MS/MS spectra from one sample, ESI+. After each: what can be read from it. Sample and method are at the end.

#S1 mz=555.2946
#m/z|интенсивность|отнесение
148.0043|64|
301.1452|32|
439.3252|33|
455.3121|87|
456.3251|34|
457.3271|213|C27H46NaO4+ (H2O4S lost)
458.3352|98|
473.3159|117|
474.3285|80|
475.3372|999|C27H48NaO5+ (SO3 lost)
476.3465|298|
477.3341|52|
503.2743|48|
518.2252|68|
536.2336|100|
537.2458|53|
Annotation: [M+Na]+ of C27H48O8S; a weak lead is CC(CCCC(C)(O)COS(=O)(=O)O)C1CCC2C3C(O)CC4CC(O)CCC4(C)C3CC(O)C12C or something close to it. Class: Steroids and steroid derivatives. (p = 0.68). RT 288 s.

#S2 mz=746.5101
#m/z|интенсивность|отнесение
120.9628|231|
121.1013|101|C9H13+
145.9968|90|C2H6NNaO3P+
164.0073|410|C2H8NNaO4P+
184.0720|999|
185.0763|122|
203.1760|113|
279.2661|147|
361.2692|244|C21H38NaO3+
387.2925|150|C28H37N+•
463.2191|185|C23H37NaO6P+
601.5219|234|
602.5233|371|
603.5067|88|
605.4822|209|
703.4659|320|C39H69NaO7P+ (C2H5N lost)
704.4648|104|
746.5043|215|C41H74NNaO7P+ precursor
Annotation: Ion formula probably C41H74NNaO7P+. (p = 0.59). RT 467 s.

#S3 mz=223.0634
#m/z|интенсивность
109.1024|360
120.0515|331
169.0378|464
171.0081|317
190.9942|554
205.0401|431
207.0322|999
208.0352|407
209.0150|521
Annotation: Likely metal adduct ion. (p = 0.67). RT 283 s.

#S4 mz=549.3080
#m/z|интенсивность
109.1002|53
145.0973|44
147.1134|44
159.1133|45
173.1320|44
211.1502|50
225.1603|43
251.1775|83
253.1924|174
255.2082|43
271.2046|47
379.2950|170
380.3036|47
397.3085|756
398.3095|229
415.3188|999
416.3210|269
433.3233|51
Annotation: The ion is C27H49O9S+. This scan alone may not settle the call. Some main peaks are unassigned, so the spectrum may be mixed. RT 264 s.

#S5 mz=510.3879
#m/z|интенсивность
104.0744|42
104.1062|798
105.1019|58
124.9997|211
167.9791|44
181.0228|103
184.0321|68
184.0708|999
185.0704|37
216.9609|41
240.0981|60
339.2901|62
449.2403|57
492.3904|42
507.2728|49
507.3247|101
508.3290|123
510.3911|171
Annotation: The ion is C26H57NO6P+. This scan alone may not settle the call. Some main peaks are unassigned, so the spectrum may be mixed. RT 393 s.

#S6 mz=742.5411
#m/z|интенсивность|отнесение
109.1004|175|C8H13+
135.1158|141|C10H15+
164.0056|230|
184.0722|827|C5H15NO4P+
263.2335|251|
265.2270|89|
301.1382|97|C11H26O7P+
337.2730|89|C21H37O3+
349.2064|372|
350.2218|118|
413.2719|117|
600.5132|102|
601.5168|999|C39H69O4+ (C2H8NO4P lost)
602.5099|372|C38H68NO4+ (C3H9O4P lost)
603.5129|87|
605.4864|97|C34H70O6P+ (C7H7NO2 lost)
703.4332|95|
703.4744|139|
Annotation: Ion formula probably C41H77NO8P+. Class: Glycerophospholipids. This scan alone may not settle the call. (p = 0.86). RT 432 s.

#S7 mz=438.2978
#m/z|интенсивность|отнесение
119.0692|32|
155.0076|88|
184.0710|50|
206.1534|31|
266.2823|999|C18H36N+ (C3H9O6P lost)
267.2511|58|
267.2860|260|
284.2912|126|
285.2982|34|
364.2350|39|
364.2600|98|C18H39NO4P+ (C3H6O2 lost)
420.2998|38|
Annotation: Tentatively the lipid LPE O-16:1 (C21H44NO6P, [M+H]+). This scan alone may not settle the call. (p = 0.56). RT 362 s.

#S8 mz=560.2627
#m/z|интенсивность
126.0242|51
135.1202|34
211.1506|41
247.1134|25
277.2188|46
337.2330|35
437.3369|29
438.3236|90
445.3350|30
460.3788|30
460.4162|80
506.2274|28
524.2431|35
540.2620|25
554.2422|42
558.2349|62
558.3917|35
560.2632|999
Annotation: Neutral losses: 2 H2O to 524.2431. RT 271 s.

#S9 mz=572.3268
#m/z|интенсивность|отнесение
126.0203|758|C2H8NO3S+
143.0851|297|C11H11+
213.1649|325|C13H25S+
225.1604|235|
251.1772|239|C19H23+
253.1924|998|C19H25+
321.2554|269|
375.2575|367|
393.2794|342|
473.3188|333|
474.3369|229|
491.3311|999|C29H47O6+ (H3NO2S lost)
492.3357|382|
500.2837|340|C29H42NO4S+ (H8O4 lost)
502.2783|337|C25H44NO7S+ (C4H6O lost)
518.2878|705|
519.2943|314|C26H47O8S+ (C3H3N lost)
520.2966|559|
Annotation: Ion formula probably C29H50NO8S+. This scan alone may not settle the call. (p = 0.59). RT 272 s.

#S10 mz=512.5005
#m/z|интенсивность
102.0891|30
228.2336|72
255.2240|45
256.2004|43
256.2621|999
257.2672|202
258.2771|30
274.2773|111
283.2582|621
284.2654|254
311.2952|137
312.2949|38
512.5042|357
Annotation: The ion is C32H66NO3+. This scan alone may not settle the call. RT 456 s.

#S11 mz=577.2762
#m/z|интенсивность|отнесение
185.0579|20|C12H9O2+
203.0693|129|C12H11O3+
204.0760|16|
243.0552|13|
245.0778|29|C12H14NaO4+
301.1369|33|
317.1316|13|C25H17+
355.1817|75|
356.1617|15|
356.1934|21|C20H29NaO4+•
373.1930|69|C29H25+
374.1955|39|
447.1426|111|
448.1286|36|
465.1617|17|
521.2126|161|C28H34NaO8+ (C4H8 lost)
522.2146|51|
577.2757|999|C32H42NaO8+ precursor
Annotation: C32H42NaO8+; most likely C32H42O8 as [M+Na]+. No structure assigned. This scan alone may not settle the call. (p = 0.86). RT 462 s.

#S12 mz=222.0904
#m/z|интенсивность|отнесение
105.0321|628|C7H5O+ (C8H7N lost)
119.0472|119|
135.0785|43|
149.0238|168|
150.0313|42|
156.0015|50|
178.0833|51|
179.0688|55|
204.0825|231|
205.0794|58|
222.0898|999|C15H12NO+ precursor
Annotation: The ion is C15H12NO+. This scan alone may not settle the call. (p = 0.98). RT 349 s.

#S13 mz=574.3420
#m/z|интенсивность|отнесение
126.0207|985|C2H8NO3S+
145.1013|153|C11H13+
159.1143|124|
199.1472|104|C15H19+
211.1476|103|C16H19+
213.1644|258|
222.0402|85|
223.1529|101|C10H23O5+
227.1783|150|C17H23+
253.1985|169|C16H29S+
285.1812|102|
395.2909|264|C27H39O2+ (C2H13NO6S lost)
396.3022|253|
491.3277|128|
492.3372|123|
520.3056|999|C29H46NO5S+ (3 H2O lost)
521.3073|381|
522.3073|115|
Annotation: C29H52NO8S+; most likely C29H51NO8S as [M+H]+. No structure assigned. Class: Steroids and steroid derivatives. (p = 0.78). RT 276 s.

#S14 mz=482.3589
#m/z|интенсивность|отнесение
104.1059|519|C5H14NO+
124.9978|331|
181.0259|201|C5H10O5P+
184.0721|999|C5H15NO4P+
185.0795|108|
240.0982|192|C8H19NO5P+
421.2064|30|
480.3479|190|
482.3559|101|C24H53NO6P+ precursor
Annotation: Probably LPC O-16:0, C24H52NO6P, as [M+H]+. (p = 0.74). RT 363 s.

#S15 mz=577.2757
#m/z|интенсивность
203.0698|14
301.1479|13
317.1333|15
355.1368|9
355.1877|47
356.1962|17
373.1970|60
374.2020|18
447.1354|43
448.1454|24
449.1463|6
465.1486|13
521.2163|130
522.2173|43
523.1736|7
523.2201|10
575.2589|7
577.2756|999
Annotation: C32H42NaO8+; most likely C32H42O8 as [M+Na]+. No structure assigned. RT 459 s.

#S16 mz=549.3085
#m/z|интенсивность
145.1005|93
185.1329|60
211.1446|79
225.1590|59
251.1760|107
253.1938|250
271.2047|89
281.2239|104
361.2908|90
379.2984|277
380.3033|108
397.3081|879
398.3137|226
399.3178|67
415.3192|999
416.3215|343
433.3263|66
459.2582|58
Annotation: The ion is C27H49O9S+. This scan alone may not settle the call. Some main peaks are unassigned, so the spectrum may be mixed. RT 263 s.

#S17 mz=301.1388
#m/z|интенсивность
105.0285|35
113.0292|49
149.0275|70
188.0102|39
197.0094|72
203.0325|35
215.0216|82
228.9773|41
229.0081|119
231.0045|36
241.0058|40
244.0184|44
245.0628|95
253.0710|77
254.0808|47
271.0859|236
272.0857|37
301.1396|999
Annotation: Ion formula probably C16H22NaO4+. This scan alone may not settle the call. RT 380 s.

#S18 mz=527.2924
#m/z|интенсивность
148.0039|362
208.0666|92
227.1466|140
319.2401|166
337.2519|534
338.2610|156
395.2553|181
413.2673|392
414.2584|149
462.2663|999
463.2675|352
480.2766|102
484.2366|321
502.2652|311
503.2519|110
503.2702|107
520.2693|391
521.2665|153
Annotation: Candidate ion formulas, none certain: C30H43N2O4S+ (70% of fragment height). RT 258 s.

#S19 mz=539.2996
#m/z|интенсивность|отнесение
148.0025|222|
184.0717|112|C9H12O4+•
395.2507|116|
413.2621|66|
414.2648|43|
441.3327|162|C27H46NaO3+ (H2O4S lost)
442.3388|50|
459.2610|71|
459.3413|999|C27H48NaO4+ (SO3 lost)
460.2762|57|
460.3509|317|
461.3458|73|
477.3428|53|
484.2465|98|
485.2519|39|
502.2294|51|
502.2584|83|
503.2566|39|
Annotation: C27H48NaO7S+; most likely C27H48O7S as [M+Na]+. No structure assigned. (p = 0.83). RT 328 s.

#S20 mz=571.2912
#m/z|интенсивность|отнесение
251.1785|36|
253.1900|42|
377.2841|30|
455.3095|36|
473.3200|170|C27H46NaO5+ (H2O4S lost)
474.3289|53|
491.2106|31|
491.3351|999|C27H48NaO6+ (SO3 lost)
492.3334|212|
493.3366|43|
516.1825|61|
518.2925|61|
534.1936|35|
554.2509|50|
Annotation: Ion formula probably C27H48NaO9S+. This scan alone may not settle the call. (p = 0.76). RT 263 s.
Candidates for C27H48O9S [M+Na]+, with the chance of each: 5beta-scymnol sulfate, CC(CCC(O)C(CO)COS(=O)(=O)O)C1CCC2C3C(O)CC4CC(O)CCC4(C)C3CC(O)C12C, p=0.15; CC(CO)CCCC(C)C1C(O)C(OS(=O)(=O)O)C2C3CC(O)C4(O)CC(O)CCC4(C)C3CCC12C, p=0.03; other, p=0.82

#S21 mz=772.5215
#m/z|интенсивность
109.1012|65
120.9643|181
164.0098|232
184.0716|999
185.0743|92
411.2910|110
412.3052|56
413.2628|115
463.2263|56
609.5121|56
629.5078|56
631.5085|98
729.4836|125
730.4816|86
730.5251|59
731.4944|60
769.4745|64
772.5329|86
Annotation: Fragments with one fitting formula: 109.1012 C8H13+. RT 464 s.

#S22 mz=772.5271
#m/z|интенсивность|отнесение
109.1037|40|
120.9574|127|
124.9981|52|C2H6O4P+
135.1158|53|C10H15+
164.0068|259|
184.0709|999|C9H12O4+•
203.1834|43|
385.2581|48|
385.2906|44|
443.2516|59|C23H40O6P+
463.2267|58|
631.5089|129|C43H67O3+ (C2H8NO4P lost)
632.5204|49|
729.4801|161|C43H70O7P+ (C2H5N lost)
730.4927|80|
769.5043|110|
770.5065|71|
772.5261|74|C45H75NO7P+ precursor
Annotation: Ion formula probably C45H75NO7P+. (p = 0.56). RT 468 s.

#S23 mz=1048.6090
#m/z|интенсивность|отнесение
462.2664|959|
463.2683|356|
464.2758|105|
480.2740|953|
481.2812|238|
498.2853|970|
499.2913|276|
500.2956|92|
516.2999|643|
517.3030|202|
532.2912|174|
538.2796|999|
539.2839|191|
984.6484|109|C52H94N3O12S+ (O2S lost)
1031.5956|378|
1032.5483|105|
1032.6091|186|
1033.5469|103|
Annotation: The ion is C52H94N3O14S2+. This ion alone may not settle the call. (p = 0.98). RT 260 s.

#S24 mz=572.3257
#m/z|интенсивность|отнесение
126.0220|265|C2H8NO3S+
225.1631|176|C17H21+
251.1793|327|C19H23+
253.1955|314|C19H25+
375.2596|139|
393.2823|231|
455.3041|155|
473.3220|420|C29H45O5+ (H5NO3S lost)
474.3234|132|
491.3307|999|
492.3396|255|C29H48O6+•
500.2809|410|C29H42NO4S+ (H8O4 lost)
501.2966|210|
502.2924|167|C26H46O7S+•
516.1888|203|
518.2859|485|C26H46O8S+•
519.2979|208|C26H47O8S+ (C3H3N lost)
570.2181|187|
Annotation: Ion formula probably C29H50NO8S+. (p = 0.67). RT 271 s.

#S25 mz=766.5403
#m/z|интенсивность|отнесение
133.1016|68|
149.1297|60|
161.1325|57|C12H17+
164.0090|80|C4H7NO4P+
184.0725|999|C5H15NO4P+
265.2506|88|C18H33O+
299.1172|68|
339.2882|232|C21H39O3+
340.2971|107|C24H38N+
349.2004|68|C20H29O5+
350.2128|57|
437.1926|222|C22H32NO6P+•
438.1955|72|
489.0771|219|
491.0736|137|
625.4340|62|
625.5175|326|C41H69O4+ (C2H8NO4P lost)
626.5186|137|
Annotation: Ion formula probably C43H77NO8P+. Class: Glycerophospholipids. (p = 0.68). RT 431 s.

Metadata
Source given for the study: animalia
Instrument: maXis
Preparation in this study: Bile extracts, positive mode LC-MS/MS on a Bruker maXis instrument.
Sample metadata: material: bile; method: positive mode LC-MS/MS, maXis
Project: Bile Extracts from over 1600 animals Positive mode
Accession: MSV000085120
